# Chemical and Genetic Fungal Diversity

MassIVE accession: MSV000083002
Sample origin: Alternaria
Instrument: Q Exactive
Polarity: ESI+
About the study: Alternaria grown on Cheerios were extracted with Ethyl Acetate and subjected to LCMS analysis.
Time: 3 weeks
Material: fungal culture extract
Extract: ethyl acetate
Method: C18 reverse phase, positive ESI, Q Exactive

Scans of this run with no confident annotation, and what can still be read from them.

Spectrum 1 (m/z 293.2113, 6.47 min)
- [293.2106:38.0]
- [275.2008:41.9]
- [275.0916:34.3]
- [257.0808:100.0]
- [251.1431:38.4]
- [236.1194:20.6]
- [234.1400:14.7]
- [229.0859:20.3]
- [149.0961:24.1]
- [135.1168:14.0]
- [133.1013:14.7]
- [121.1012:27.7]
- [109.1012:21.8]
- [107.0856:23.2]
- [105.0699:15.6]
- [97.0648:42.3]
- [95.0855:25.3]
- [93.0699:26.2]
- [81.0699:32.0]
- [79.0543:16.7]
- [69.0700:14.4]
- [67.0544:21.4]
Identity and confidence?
Ion formula C18H29O3+; adduct and structure open. (p = 1.00).
Peak assignments: 293.2106 = C18H29O3+ precursor; 275.2008 = C18H27O2+ (H2O lost); 149.0961 = C10H13O+; 135.1168 = C10H15+; 133.1013 = C10H13+; 109.1012 = C8H13+; 107.0856 = C8H11+; 105.0699 = C8H9+; 97.0648 = C6H9O+; 95.0855 = C7H11+; 93.0699 = C7H9+; 81.0699 = C6H9+; 79.0543 = C6H7+; 69.0700 = C5H9+; 67.0544 = C5H7+

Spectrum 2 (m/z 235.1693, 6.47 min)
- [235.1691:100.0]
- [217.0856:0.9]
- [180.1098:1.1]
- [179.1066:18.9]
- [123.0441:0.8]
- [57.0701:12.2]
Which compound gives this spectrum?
[M+H]+ of C15H22O2, probably 3,5-Ditert-butyl-4-hydroxybenzaldehyde, CC(C)(C)c1cc(C=O)cc(C(C)(C)C)c1O. (p = 0.88).
Candidates for C15H22O2 [M+H]+, with the chance of each: 3,5-Ditert-butyl-4-hydroxybenzaldehyde, CC(C)(C)c1cc(C=O)cc(C(C)(C)C)c1O, p=0.88; 3,5-Di-tert-butylsalicylaldehyde, CC(C)(C)c1cc(C=O)c(O)c(C(C)(C)C)c1, p=0.06; none of these, p=0.06
Peak assignments: 235.1691 = C15H23O2+ precursor; 179.1066 = C11H15O2+ from *c1cc(C=O)cc(C(C)(C)C)c1O; 123.0441 = C7H7O2+; 57.0701 = C4H9+ from *C(C)(C)C

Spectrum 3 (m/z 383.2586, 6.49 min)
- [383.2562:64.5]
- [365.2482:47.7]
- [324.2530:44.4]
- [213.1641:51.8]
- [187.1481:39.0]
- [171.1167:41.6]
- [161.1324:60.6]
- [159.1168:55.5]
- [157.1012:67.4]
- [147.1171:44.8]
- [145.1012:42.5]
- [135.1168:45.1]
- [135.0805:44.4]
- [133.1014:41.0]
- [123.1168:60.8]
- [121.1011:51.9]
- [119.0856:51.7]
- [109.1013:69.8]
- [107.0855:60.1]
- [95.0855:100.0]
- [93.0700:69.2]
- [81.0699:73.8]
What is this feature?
Tentative composition C25H35O3+. (p = 0.80).
Peak assignments: 383.2562 = C25H35O3+ precursor; 365.2482 = C25H33O2+ (H2O lost); 213.1641 = C16H21+; 187.1481 = C14H19+; 171.1167 = C13H15+; 161.1324 = C12H17+; 159.1168 = C12H15+; 157.1012 = C12H13+; 147.1171 = C11H15+; 145.1012 = C11H13+; 135.1168 = C10H15+; 135.0805 = C9H11O+; 133.1014 = C10H13+; 123.1168 = C9H15+; 119.0856 = C9H11+; 109.1013 = C8H13+; 107.0855 = C8H11+; 95.0855 = C7H11+; 93.0700 = C7H9+; 81.0699 = C6H9+

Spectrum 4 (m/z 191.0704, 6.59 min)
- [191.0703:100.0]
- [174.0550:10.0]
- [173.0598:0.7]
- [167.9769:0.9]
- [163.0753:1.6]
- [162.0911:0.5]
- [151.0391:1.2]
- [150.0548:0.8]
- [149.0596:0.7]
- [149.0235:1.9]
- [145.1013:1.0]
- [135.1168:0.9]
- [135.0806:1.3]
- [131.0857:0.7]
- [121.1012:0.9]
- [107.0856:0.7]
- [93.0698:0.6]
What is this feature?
Reads as calcium adduct ion (CaC5H15N2O3+). (p = 0.74)

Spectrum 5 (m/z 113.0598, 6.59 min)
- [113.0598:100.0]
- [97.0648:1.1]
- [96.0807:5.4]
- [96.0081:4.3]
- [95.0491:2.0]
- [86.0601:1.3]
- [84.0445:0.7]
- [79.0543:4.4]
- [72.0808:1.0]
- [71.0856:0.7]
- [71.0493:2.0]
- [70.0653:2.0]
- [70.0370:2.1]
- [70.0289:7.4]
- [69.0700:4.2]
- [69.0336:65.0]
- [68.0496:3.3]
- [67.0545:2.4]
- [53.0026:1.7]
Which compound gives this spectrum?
Tentatively (Hydroxyethyl)methacrylate, C=C(C)C(=O)OCCO (C6H10O3, [M+H-H2O]+). (p = 0.67).
Candidates for C6H10O3 [M+H-H2O]+, with the chance of each: (Hydroxyethyl)methacrylate, C=C(C)C(=O)OCCO, p=0.67; none of these, p=0.33
Peak assignments: 113.0598 = C6H9O2+ precursor; 69.0700 = C5H9+ (CO2 lost); 69.0336 = C4H5O+ (C2H4O lost)

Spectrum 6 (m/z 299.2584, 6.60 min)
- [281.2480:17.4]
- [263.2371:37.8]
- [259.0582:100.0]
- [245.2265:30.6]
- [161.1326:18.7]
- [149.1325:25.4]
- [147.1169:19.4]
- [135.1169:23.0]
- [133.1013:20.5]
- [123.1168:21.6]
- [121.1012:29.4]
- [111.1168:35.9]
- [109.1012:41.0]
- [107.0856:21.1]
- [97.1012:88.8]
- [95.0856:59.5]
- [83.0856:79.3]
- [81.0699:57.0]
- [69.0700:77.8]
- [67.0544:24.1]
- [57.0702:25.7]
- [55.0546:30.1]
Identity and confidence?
Ion formula C18H35O3+; adduct and structure open. (p = 1.00).
Peak assignments: 281.2480 = C18H33O2+ (H2O lost); 263.2371 = C18H31O+ (2 H2O lost); 245.2265 = C18H29+ (3 H2O lost); 161.1326 = C12H17+; 149.1325 = C11H17+; 147.1169 = C11H15+; 135.1169 = C10H15+; 133.1013 = C10H13+; 123.1168 = C9H15+; 111.1168 = C8H15+; 109.1012 = C8H13+; 107.0856 = C8H11+; 97.1012 = C7H13+; 95.0856 = C7H11+; 83.0856 = C6H11+; 81.0699 = C6H9+; 69.0700 = C5H9+; 67.0544 = C5H7+; 57.0702 = C4H9+; 55.0546 = C4H7+

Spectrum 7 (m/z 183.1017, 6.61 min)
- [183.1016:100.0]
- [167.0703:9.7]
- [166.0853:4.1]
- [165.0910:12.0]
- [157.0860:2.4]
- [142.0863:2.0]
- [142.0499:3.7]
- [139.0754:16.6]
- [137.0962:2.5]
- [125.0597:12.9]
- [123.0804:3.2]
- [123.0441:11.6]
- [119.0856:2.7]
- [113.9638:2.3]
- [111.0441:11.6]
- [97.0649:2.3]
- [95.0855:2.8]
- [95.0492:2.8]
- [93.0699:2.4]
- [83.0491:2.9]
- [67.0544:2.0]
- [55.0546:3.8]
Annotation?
Ion C10H15O3+, likely [M+H]+ of C10H14O3; structure open. (p = 0.87).
Peak assignments: 183.1016 = C10H15O3+ precursor; 167.0703 = C9H11O3+ (CH4 lost); 165.0910 = C10H13O2+ (H2O lost); 157.0860 = C8H13O3+ (C2H2 lost); 139.0754 = C8H11O2+ (C2H4O lost); 137.0962 = C9H13O+ (CH2O2 lost); 125.0597 = C7H9O2+ (C3H6O lost); 123.0804 = C8H11O+ (C2H4O2 lost); 123.0441 = C7H7O2+ (C3H8O lost); 119.0856 = C9H11+ (CH2O2 + H2O lost); 111.0441 = C6H7O2+ (C4H8O lost); 97.0649 = C6H9O+ (C4H6O2 lost); 95.0855 = C7H11+ (C3H4O3 lost); 95.0492 = C6H7O+ (C4H8O2 lost); 93.0699 = C7H9+ (C3H6O3 lost); 83.0491 = C5H7O+; 67.0544 = C5H7+; 55.0546 = C4H7+

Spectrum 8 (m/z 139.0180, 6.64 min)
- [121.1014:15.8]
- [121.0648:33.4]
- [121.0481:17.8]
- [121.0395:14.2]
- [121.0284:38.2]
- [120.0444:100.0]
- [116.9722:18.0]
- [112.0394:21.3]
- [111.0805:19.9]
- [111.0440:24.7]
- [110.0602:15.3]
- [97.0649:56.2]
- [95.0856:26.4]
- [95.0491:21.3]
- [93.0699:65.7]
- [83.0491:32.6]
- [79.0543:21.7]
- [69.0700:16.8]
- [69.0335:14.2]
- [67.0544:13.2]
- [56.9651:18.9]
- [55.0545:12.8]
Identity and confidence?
Reads as calcium adduct ion (CaC4H7N2O+). This scan alone may not settle the call. (p = 0.77)

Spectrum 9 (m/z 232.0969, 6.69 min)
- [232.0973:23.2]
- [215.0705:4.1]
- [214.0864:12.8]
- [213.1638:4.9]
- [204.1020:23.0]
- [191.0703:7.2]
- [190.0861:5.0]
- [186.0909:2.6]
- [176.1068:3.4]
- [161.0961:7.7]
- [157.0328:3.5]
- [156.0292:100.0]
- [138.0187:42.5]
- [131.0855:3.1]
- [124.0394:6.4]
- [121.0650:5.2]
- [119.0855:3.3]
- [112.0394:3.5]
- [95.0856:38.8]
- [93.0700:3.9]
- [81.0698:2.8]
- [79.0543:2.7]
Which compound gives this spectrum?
Tentative composition C13H14NO3+. (p = 0.63).
Candidates for C13H13NO3 [M+H]+, with the chance of each: C=C1NC(=O)C(C(=O)C=CC=CC=CC)=C1O (in silico), p=0.13; none of these, p=0.87
Peak assignments: 232.0973 = C13H14NO3+ precursor; 215.0705 = C13H11O3+ (NH3 lost); 214.0864 = C13H12NO2+ (H2O lost); 204.1020 = C12H14NO2+ (CO lost); 191.0703 = C11H11O3+ (C2H3N lost); 190.0861 = C11H12NO2+ (C2H2O lost); 161.0961 = C11H13O+ (C2HNO2 lost); 138.0187 = C6H4NO3+ (C7H10 lost); 124.0394 = C6H6NO2+; 121.0650 = C8H9O+; 95.0856 = C7H11+

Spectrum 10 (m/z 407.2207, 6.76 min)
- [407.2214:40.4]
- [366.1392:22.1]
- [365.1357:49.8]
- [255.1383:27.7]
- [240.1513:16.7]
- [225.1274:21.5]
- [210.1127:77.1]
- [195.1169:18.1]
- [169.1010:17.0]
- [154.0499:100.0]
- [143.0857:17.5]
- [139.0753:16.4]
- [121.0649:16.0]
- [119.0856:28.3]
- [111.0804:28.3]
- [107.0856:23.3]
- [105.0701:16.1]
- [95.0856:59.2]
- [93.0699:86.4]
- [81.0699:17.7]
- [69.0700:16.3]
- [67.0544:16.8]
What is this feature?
Formula candidates: C18H35N2O6S+, score 0.81. If right, neutral C18H34N2O6S, [M+H]+. Under C18H35N2O6S+: main product ions: 210.1127 C11H16NO3+, 169.1010 C13H13+, 154.0499 C7H8NO3+, 143.0857 C11H11+, 139.0753 C8H11O2+, 121.0649 C8H9O+, 119.0856 C9H11+, 111.0804 C7H11O+, 107.0856 C8H11+, 105.0701 C8H9+, 95.0856 C7H11+, 93.0699 C7H9+, 81.0699 C6H9+, 69.0700 C5H9+, 67.0544 C5H7+.

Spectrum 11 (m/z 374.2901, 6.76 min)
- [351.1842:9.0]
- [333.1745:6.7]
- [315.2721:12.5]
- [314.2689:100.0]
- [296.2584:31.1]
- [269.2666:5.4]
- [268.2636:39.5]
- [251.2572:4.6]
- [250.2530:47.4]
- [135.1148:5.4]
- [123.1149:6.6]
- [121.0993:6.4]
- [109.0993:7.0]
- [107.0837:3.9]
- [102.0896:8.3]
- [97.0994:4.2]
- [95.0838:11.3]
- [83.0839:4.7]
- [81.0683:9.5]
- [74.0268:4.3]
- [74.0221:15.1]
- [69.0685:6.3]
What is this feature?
Mass differences fit C2H4O2 to 314.2689. Formula candidates: C20H40NO5+, score 0.22.

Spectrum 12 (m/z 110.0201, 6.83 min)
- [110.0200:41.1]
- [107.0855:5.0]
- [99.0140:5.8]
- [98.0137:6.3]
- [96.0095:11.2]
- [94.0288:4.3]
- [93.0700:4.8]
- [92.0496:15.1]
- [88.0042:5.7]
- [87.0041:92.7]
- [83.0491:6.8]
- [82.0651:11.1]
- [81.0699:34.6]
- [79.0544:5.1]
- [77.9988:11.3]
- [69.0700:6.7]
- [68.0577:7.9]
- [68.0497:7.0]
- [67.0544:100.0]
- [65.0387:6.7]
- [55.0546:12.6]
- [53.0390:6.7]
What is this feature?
By mass alone: 65.0387 C5H5+.

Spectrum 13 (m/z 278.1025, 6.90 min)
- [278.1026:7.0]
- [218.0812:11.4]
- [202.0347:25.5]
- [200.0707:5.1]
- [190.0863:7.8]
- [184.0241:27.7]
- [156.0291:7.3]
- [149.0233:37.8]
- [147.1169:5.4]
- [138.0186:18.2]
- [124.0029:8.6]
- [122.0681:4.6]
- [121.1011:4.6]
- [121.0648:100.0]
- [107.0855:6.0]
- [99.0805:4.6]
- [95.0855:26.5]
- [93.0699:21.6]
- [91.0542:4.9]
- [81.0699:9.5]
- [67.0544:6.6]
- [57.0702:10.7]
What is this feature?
[M+H]+ of C14H15NO5, probably MCA17-1, CC=CC=CC=CC(O)=C1C(=O)NC(CC(=O)O)C1=O. (p = 0.72).
Candidates for C14H15NO5 [M+H]+, with the chance of each: MCA17-1, CC=CC=CC=CC(O)=C1C(=O)NC(CC(=O)O)C1=O, p=0.72; none of these, p=0.28
Peak assignments: 278.1026 = C14H16NO5+ precursor; 218.0812 = C12H12NO3+ from *C1NC(=O)C(=C(O)C=CC=CC=CC)C1=O; 200.0707 = C12H10NO2+ (C2H6O3 lost); 190.0863 = C11H12NO2+ (C3H4O3 lost); 184.0241 = C7H6NO5+ from *C(O)=C1C(=O)NC(CC(=O)O)C1=O; 156.0291 = C6H6NO4+; 149.0233 = C8H5O3+; 147.1169 = C11H15+; 138.0186 = C6H4NO3+; 121.0648 = C8H9O+; 107.0855 = C8H11+; 99.0805 = C6H11O+; 95.0855 = C7H11+ from *C=CC=CC=CC; 93.0699 = C7H9+ from *C=CC=CC=CC; 91.0542 = C7H7+; 81.0699 = C6H9+; 67.0544 = C5H7+ from *C=CC=CC; 57.0702 = C4H9+

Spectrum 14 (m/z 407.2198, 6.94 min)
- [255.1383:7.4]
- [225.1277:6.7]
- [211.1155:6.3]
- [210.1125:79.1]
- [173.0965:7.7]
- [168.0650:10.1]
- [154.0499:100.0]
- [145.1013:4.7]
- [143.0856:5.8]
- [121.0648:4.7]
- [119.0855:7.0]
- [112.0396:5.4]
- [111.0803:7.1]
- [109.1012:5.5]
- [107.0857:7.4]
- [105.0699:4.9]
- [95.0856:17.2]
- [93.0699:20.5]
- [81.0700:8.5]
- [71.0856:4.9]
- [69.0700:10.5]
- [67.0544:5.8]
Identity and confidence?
By mass alone: 154.0499 C7H8NO3+, 143.0856 C11H11+, 119.0855 C9H11+, 112.0396 C5H6NO2+, 111.0803 C7H11O+, 109.1012 C8H13+, 107.0857 C8H11+, 95.0856 C7H11+, 93.0699 C7H9+, 81.0700 C6H9+, 69.0700 C5H9+, 67.0544 C5H7+.

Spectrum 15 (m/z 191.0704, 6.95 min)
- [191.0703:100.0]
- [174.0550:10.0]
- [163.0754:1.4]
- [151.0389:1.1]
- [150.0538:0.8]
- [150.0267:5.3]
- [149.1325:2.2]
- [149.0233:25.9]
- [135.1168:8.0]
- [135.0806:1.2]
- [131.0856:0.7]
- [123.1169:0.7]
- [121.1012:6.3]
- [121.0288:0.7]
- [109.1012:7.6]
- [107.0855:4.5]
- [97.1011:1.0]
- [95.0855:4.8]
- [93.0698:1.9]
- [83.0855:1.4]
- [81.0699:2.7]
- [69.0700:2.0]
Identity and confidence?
Tentative composition C11H11O3+. This scan alone may not settle the call.

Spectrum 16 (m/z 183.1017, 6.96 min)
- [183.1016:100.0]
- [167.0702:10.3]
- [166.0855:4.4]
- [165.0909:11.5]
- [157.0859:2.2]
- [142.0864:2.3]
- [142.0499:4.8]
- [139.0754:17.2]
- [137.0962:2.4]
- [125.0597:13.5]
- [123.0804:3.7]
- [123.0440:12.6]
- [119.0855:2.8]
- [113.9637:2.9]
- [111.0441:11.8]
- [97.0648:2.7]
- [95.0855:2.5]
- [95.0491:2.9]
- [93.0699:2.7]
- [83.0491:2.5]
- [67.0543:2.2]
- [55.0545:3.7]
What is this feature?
Ion C10H15O3+, likely [M+H]+ of C10H14O3; structure open. (p = 0.86).
Peak assignments: 183.1016 = C10H15O3+ precursor; 167.0702 = C9H11O3+ (CH4 lost); 165.0909 = C10H13O2+ (H2O lost); 157.0859 = C8H13O3+ (C2H2 lost); 139.0754 = C8H11O2+ (C2H4O lost); 137.0962 = C9H13O+ (CH2O2 lost); 125.0597 = C7H9O2+ (C3H6O lost); 123.0804 = C8H11O+ (C2H4O2 lost); 123.0440 = C7H7O2+ (C3H8O lost); 119.0855 = C9H11+ (CH2O2 + H2O lost); 111.0441 = C6H7O2+ (C4H8O lost); 97.0648 = C6H9O+ (C4H6O2 lost); 95.0855 = C7H11+ (C3H4O3 lost); 95.0491 = C6H7O+ (C4H8O2 lost); 93.0699 = C7H9+ (C3H6O3 lost); 83.0491 = C5H7O+; 67.0543 = C5H7+; 55.0545 = C4H7+

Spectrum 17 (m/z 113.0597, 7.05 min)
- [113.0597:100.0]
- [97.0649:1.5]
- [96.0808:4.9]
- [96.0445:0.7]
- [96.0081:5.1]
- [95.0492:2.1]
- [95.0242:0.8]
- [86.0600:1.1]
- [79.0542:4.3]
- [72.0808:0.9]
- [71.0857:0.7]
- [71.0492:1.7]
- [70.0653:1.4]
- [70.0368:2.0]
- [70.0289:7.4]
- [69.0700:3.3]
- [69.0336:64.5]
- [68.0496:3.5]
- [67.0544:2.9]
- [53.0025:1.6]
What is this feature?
Tentatively (Hydroxyethyl)methacrylate, C=C(C)C(=O)OCCO (C6H10O3, [M+H-H2O]+). (p = 0.67).
Candidates for C6H10O3 [M+H-H2O]+, with the chance of each: (Hydroxyethyl)methacrylate, C=C(C)C(=O)OCCO, p=0.67; none of these, p=0.33
Peak assignments: 113.0597 = C6H9O2+ precursor; 69.0700 = C5H9+ (CO2 lost); 69.0336 = C4H5O+ (C2H4O lost); 67.0544 = C5H7+ (CH2O2 lost)

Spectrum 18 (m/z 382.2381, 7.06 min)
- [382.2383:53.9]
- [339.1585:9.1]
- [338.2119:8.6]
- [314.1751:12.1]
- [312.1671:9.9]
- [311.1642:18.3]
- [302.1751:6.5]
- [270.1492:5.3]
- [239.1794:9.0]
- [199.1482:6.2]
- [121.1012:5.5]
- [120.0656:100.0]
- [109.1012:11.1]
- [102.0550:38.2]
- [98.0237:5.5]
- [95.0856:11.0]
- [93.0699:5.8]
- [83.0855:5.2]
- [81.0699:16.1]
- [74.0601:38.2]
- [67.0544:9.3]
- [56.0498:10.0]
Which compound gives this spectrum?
Tentative composition C24H32NO3+. (p = 0.59).
Peak assignments: 382.2383 = C24H32NO3+ precursor; 338.2119 = C22H28NO2+ (C2H4O lost); 314.1751 = C19H24NO3+ (C5H8 lost); 311.1642 = C20H23O3+ (C4H9N lost); 302.1751 = C18H24NO3+ (C6H8 lost); 270.1492 = C17H20NO2+; 239.1794 = C18H23+; 199.1482 = C15H19+; 120.0656 = C4H10NO3+; 109.1012 = C8H13+; 102.0550 = C4H8NO2+; 98.0237 = C4H4NO2+; 95.0856 = C7H11+; 93.0699 = C7H9+; 83.0855 = C6H11+; 81.0699 = C6H9+; 74.0601 = C3H8NO+; 67.0544 = C5H7+; 56.0498 = C3H6N+

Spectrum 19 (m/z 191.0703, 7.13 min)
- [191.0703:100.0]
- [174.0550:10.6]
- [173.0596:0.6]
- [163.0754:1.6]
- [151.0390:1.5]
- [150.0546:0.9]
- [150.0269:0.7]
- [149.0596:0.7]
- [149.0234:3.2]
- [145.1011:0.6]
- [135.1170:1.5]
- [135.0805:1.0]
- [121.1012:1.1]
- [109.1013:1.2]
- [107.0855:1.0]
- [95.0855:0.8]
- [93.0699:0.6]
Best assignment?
Reads as calcium adduct ion (CaC5H15N2O3+). This scan alone may not settle the call. (p = 0.73)

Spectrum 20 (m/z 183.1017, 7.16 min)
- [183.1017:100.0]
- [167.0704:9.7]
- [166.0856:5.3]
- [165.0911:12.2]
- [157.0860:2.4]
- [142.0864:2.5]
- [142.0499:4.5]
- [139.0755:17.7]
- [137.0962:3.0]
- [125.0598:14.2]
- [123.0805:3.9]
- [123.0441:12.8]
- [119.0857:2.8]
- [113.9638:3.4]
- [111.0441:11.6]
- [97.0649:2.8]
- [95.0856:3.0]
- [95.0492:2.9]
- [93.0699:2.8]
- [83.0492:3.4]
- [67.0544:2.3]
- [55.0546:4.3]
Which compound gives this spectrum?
Ion C10H15O3+, likely [M+H]+ of C10H14O3; structure open. (p = 0.81).
Peak assignments: 183.1017 = C10H15O3+ precursor; 167.0704 = C9H11O3+ (CH4 lost); 165.0911 = C10H13O2+ (H2O lost); 157.0860 = C8H13O3+ (C2H2 lost); 139.0755 = C8H11O2+ (C2H4O lost); 137.0962 = C9H13O+ (CH2O2 lost); 125.0598 = C7H9O2+ (C3H6O lost); 123.0805 = C8H11O+ (C2H4O2 lost); 123.0441 = C7H7O2+ (C3H8O lost); 119.0857 = C9H11+ (CH2O2 + H2O lost); 111.0441 = C6H7O2+ (C4H8O lost); 97.0649 = C6H9O+ (C4H6O2 lost); 95.0856 = C7H11+ (C3H4O3 lost); 95.0492 = C6H7O+ (C4H8O2 lost); 93.0699 = C7H9+ (C3H6O3 lost); 83.0492 = C5H7O+; 67.0544 = C5H7+; 55.0546 = C4H7+

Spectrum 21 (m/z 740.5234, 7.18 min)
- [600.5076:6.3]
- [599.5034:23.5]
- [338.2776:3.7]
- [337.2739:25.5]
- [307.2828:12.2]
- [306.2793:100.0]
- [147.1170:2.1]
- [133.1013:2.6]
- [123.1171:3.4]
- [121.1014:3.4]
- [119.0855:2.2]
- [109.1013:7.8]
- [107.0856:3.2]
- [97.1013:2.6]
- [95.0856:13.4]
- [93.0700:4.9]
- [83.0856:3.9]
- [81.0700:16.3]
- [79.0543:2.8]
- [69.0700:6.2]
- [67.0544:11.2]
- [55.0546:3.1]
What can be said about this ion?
Ion C41H75NO8P+, likely [M+H]+ of C41H74NO8P; structure open. Class: Glycerophospholipids. (p = 0.99).
Candidates for C41H74NO8P [M+H]+, with the chance of each: LNAPE 18:2/N-18:2, CCCCCC=CCC=CCCCCCCCC(=O)NCCOP(=O)(O)OCC(O)COC(=O)CCCCCCCC=CCC=CCCCCC, p=0.30; none of these, p=0.70
Peak assignments: 599.5034 = C39H67O4+; 337.2739 = C21H37O3+; 306.2793 = C20H36NO+; 109.1013 = C8H13+; 95.0856 = C7H11+; 93.0700 = C7H9+; 81.0700 = C6H9+; 69.0700 = C5H9+; 67.0544 = C5H7+

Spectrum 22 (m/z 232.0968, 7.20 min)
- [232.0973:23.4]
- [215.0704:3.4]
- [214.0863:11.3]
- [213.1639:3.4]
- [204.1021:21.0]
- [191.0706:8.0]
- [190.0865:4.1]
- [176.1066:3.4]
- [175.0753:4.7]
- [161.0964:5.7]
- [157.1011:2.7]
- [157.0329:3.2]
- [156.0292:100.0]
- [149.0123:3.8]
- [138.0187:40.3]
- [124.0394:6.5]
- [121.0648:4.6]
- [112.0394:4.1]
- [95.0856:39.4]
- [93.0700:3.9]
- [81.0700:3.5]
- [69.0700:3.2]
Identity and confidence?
Tentative composition C13H14NO3+. (p = 0.63).
Candidates for C13H13NO3 [M+H]+, with the chance of each: C=C1NC(=O)C(C(=O)C=CC=CC=CC)=C1O (in silico), p=0.13; none of these, p=0.87
Peak assignments: 232.0973 = C13H14NO3+ precursor; 214.0863 = C13H12NO2+ (H2O lost); 204.1021 = C12H14NO2+ (CO lost); 191.0706 = C11H11O3+ (C2H3N lost); 190.0865 = C11H12NO2+ (C2H2O lost); 175.0753 = C11H11O2+ (C2H3NO lost); 161.0964 = C11H13O+ (C2HNO2 lost); 138.0187 = C6H4NO3+ (C7H10 lost); 124.0394 = C6H6NO2+; 121.0648 = C8H9O+; 112.0394 = C5H6NO2+; 95.0856 = C7H11+
